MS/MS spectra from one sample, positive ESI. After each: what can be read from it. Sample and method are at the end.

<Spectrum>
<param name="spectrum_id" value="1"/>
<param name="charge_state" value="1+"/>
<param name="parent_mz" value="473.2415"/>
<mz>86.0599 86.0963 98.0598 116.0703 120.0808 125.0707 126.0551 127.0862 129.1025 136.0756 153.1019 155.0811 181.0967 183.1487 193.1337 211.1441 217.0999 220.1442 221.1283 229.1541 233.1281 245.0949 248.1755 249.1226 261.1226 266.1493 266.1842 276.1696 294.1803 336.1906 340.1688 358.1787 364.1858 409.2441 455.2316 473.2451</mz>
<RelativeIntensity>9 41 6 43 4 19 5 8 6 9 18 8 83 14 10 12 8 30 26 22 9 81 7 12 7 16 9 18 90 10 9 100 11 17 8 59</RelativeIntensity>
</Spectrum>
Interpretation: Small ions: 153.1019 C8H13N2O+, 136.0756 C8H10NO+, 129.1025 C6H13N2O+, 125.0707 C6H9N2O+, 116.0703 C5H10NO2+, 98.0598 C5H8NO+, 86.0963 C5H12N+, 86.0599 C4H8NO+. Possible markers: 86.0963 (leucine or isoleucine immonium). Formula candidates: C21H37N4O6S+ (score 0.36, explains 100%). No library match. RT = 108 s

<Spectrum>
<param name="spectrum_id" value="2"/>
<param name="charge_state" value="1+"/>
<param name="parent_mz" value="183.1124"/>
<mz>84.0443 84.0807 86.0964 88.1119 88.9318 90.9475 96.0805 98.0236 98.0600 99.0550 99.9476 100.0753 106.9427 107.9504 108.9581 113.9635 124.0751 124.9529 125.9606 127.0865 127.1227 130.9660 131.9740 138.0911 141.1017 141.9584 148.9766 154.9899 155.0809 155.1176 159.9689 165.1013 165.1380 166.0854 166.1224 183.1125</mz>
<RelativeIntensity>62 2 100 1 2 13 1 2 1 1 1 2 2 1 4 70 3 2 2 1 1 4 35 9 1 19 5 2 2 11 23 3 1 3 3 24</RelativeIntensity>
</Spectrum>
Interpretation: Precursor loses CO to 155.1176. Best ion formula, uncertain: C9H15N2O2+. RT = 100 s

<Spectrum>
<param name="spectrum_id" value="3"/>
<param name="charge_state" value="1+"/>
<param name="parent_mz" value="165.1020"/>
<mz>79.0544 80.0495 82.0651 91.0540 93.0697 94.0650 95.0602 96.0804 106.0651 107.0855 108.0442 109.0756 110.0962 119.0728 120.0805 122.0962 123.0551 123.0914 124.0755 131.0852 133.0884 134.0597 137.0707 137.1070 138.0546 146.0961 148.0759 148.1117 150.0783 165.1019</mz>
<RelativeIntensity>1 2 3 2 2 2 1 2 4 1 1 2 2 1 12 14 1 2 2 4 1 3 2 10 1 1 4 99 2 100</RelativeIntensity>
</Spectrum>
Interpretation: Precursor loses CO to 137.1070, HNCO to 122.0962, CH3NO to 120.0805. Composition C9H13N2O+; not identified further. RT = 98 s

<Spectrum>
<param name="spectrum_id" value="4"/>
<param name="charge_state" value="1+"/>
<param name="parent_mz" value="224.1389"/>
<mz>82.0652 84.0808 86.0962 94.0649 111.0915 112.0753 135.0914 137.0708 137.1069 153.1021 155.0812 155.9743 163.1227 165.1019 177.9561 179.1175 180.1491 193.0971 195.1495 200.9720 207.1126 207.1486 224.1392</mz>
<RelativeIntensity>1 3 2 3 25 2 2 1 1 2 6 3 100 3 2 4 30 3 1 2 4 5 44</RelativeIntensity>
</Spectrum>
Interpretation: Precursor loses CO2 to 180.1491. Composition C11H18N3O2+; not identified further. A better scan would help confirm this. RT = 111 s

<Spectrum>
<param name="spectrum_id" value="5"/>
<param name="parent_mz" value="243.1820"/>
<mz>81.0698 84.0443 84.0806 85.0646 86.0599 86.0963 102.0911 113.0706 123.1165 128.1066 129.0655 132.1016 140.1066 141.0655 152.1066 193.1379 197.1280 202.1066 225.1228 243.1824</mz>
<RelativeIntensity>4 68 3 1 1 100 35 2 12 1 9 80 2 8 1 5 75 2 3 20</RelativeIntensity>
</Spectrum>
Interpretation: Small ions: 141.0655 C6H9N2O2+, 132.1016 C6H14NO2+, 129.0655 C5H9N2O2+, 123.1165 C9H15+, 102.0911 C5H12NO+, 86.0963 C5H12N+, 84.0443 C4H6NO+. Possible markers: 86.0963 (leucine or isoleucine immonium), 84.0443 (glutamate or glutamine fragment). Formula candidates: C11H23N4O2+ (score 0.15, explains 92%). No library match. RT = 113 s

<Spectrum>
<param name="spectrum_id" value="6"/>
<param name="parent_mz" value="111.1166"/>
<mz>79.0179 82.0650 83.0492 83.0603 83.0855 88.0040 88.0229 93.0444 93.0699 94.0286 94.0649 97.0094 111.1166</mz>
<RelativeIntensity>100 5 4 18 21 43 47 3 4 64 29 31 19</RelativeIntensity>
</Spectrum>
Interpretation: Precursor loses C2H4 to 83.0855. Composition C8H15+; not identified further. A better scan would help confirm this. Some main peaks are unassigned, so the spectrum may be mixed. RT = 111 s

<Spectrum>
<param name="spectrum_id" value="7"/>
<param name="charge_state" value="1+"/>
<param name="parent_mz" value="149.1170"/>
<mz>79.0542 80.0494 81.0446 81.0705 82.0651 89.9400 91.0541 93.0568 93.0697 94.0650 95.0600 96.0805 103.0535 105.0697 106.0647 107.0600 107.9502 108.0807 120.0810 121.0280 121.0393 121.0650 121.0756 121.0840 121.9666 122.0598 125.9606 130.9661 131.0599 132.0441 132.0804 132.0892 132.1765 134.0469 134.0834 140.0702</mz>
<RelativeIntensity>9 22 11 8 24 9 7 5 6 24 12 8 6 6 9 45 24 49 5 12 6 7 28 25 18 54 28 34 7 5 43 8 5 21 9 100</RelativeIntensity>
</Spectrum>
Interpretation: Composition C7H17O3+; not identified further. A better scan would help confirm this. RT = 98 s

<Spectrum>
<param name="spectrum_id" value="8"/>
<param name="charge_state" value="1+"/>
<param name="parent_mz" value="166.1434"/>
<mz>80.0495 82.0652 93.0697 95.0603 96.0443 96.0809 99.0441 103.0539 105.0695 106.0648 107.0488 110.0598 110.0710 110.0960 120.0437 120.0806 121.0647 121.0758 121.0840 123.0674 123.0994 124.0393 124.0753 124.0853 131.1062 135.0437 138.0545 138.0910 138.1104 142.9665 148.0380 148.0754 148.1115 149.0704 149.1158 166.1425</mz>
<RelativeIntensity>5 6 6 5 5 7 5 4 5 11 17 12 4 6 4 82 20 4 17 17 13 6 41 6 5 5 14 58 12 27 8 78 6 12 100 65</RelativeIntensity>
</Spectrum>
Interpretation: Best ion formula, uncertain: C7H20NO3+. A better scan would help confirm this. RT = 97 s

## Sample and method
Sample origin: Homo sapiens
Mass spectrometer: Q Exactive
Preparation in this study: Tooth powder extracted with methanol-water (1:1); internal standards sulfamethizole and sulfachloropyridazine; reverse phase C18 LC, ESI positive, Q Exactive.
Run details: material: tooth powder; method: C18 reverse phase, ESI positive, Q Exactive; extract: methanol-water (1:1); clinical group: no disease reported
Dataset: phase2 1000 teeth
